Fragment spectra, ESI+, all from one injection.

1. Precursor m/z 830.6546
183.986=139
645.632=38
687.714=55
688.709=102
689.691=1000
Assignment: Ion formula probably C47H91NO8P+. What was isolated is the M+2 isotope of that ion. RT 63.4 min.

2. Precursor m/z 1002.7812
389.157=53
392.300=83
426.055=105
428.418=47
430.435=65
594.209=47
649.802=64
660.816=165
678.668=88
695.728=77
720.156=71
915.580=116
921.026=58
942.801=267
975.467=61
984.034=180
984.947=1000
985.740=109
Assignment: Ion formula probably C56H108NO13+. A better scan would help confirm this. RT 63.1 min.

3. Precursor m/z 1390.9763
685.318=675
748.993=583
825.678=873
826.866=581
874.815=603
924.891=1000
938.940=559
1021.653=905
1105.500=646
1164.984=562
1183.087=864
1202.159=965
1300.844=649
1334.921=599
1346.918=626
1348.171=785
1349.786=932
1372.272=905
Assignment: Ion formula probably C75H142NO17P2+. RT 63.4 min.

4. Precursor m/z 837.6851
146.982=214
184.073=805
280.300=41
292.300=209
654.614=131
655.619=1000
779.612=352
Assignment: Composition C47H95N2NaO6P+; not identified further. (p = 0.96). RT 63.4 min.
Fragment ions: 146.982: C2H5NaO4P+; 280.300: C19H38N+; 292.300: C20H38N+; 654.614: C42H81NNaO2+ (C5H14NO4P lost)

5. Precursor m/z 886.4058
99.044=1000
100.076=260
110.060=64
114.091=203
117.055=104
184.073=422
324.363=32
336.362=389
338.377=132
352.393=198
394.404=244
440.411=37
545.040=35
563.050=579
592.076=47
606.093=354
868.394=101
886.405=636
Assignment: Precursor loses H2O to 868.394. Fragments with one fitting formula: 117.055 C5H9O3+, 114.091 C6H12NO+, 110.060 C6H8NO+, 100.076 C5H10NO+, 99.044 C5H7O2+. RT 63.4 min.

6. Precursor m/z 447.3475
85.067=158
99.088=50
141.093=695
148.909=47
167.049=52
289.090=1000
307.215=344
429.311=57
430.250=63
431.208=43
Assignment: Ion formula probably C28H47O4+. A better scan would help confirm this. Much of the strong signal is not assigned to this ion. RT 63.3 min.

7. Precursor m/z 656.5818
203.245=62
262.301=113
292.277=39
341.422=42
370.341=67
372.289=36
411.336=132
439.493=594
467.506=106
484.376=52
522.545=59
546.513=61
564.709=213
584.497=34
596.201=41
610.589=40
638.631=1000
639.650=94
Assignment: Composition C39H78NO6+; not identified further. A better scan would help confirm this. RT 63.2 min.

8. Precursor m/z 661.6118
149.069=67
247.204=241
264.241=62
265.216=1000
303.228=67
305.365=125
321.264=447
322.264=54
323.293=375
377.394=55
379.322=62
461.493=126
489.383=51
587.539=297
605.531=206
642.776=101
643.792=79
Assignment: Ion formula probably C43H81O4+. (p = 0.65). RT 63.2 min.
Fragment ions: 265.216: C17H29O2+; 323.293: C21H39O2+; 379.322: C24H43O3+; 587.539: C39H71O3+ (C4H10O lost)
Structure candidates for C43H80O4 [M+H]+, most likely first: 9-[(11Z,14Z)-henicosa-11,14-dienoyl]oxydocosanoic acid, CCCCCCC=CCC=CCCCCCCCCCC(=O)OC(CCCCCCCCCCCCC)CCCCCCCC(=O)O 8%; 9-[(9Z,12Z)-heptadeca-9,12-dienoyl]oxyhexacosanoic acid, CCCCC=CCC=CCCCCCCCC(=O)OC(CCCCCCCCCCCCCCCCC)CCCCCCCC(=O)O 5%; 8-hexacosanoyloxyheptadeca-9,12-dienoic acid, CCCCC=CCC=CC(CCCCCCC(=O)O)OC(=O)CCCCCCCCCCCCCCCCCCCCCCCCC 4%; none of these 83%

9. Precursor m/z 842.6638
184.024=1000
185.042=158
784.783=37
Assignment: Likely formula C48H92NO8P ([M+H]+, ion C48H93NO8P+). A better scan would help confirm this. (p = 0.72). RT 63.2 min.
Fragment ions: 184.024: C7H6NO5+

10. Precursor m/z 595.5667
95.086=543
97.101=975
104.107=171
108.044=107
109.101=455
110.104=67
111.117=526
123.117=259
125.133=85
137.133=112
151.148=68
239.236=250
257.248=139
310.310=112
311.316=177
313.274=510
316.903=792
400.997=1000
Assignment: Ion formula probably C38H75O4+. (p = 0.73). RT 63.3 min.
Fragment ions: 95.086: C7H11+; 97.101: C7H13+; 109.101: C8H13+; 111.117: C8H15+; 123.117: C9H15+; 125.133: C9H17+; 137.133: C10H17+; 151.148: C11H19+; 239.236: C16H31O+; 257.248: C16H33O2+; 313.274: C19H37O3+

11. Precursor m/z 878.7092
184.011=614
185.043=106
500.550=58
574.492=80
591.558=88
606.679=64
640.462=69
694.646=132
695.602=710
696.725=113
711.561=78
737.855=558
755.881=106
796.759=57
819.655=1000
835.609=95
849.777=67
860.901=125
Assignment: Ion formula probably C49H98N3NaO6P+. Another ion of the same compound would help confirm this. RT 63.3 min.

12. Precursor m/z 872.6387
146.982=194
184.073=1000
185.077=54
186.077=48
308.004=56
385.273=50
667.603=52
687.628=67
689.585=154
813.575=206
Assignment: Likely formula C48H90NO10P ([M+H]+, ion C48H91NO10P+). (p = 0.75). RT 63.1 min.
Fragment ions: 184.073: C5H15NO4P+; 667.603: C45H79O3+; 687.628: C45H83O4+ (C3H8NO6P lost)

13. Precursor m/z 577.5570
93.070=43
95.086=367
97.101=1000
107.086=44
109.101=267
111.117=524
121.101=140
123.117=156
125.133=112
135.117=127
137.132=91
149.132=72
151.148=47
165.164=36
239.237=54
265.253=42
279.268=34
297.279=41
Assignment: Formula candidates: C38H73O3+, score 0.75. If C38H73O3+: main product ions: 297.279 C19H37O2+, 265.253 C18H33O+, 239.237 C16H31O+, 151.148 C11H19+, 149.132 C11H17+, 137.132 C10H17+, 135.117 C10H15+, 125.133 C9H17+, 123.117 C9H15+, 121.101 C9H13+, 111.117 C8H15+, 109.101 C8H13+, 107.086 C8H11+, 97.101 C7H13+, 95.086 C7H11+, 93.070 C7H9+. RT 63.3 min.

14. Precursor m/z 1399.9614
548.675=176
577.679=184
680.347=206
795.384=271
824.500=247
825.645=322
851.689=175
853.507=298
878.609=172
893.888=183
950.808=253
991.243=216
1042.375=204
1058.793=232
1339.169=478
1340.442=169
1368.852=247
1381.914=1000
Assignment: Ion formula probably C77H141O17P2+. Another ion of the same compound would help confirm this. Much of the strong signal is not assigned to this ion. RT 63.6 min.

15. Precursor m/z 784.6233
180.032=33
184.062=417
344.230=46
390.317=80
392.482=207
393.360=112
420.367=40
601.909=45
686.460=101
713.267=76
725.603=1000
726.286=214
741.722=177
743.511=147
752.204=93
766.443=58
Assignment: Composition C45H87NO7P+; not identified further. A better scan would help confirm this. RT 63.3 min.

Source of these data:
Organism: Homo sapiens
Instrument: LTQ Orbitrap Velos
Preparation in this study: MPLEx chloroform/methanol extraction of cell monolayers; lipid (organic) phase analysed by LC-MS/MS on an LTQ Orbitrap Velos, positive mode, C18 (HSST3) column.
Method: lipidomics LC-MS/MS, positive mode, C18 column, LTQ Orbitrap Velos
Treatment: mock infection
Extract: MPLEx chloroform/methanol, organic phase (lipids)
Time: 12 h
Material: cultured lung cells, lipid extract
Strain: Calu-3
Title: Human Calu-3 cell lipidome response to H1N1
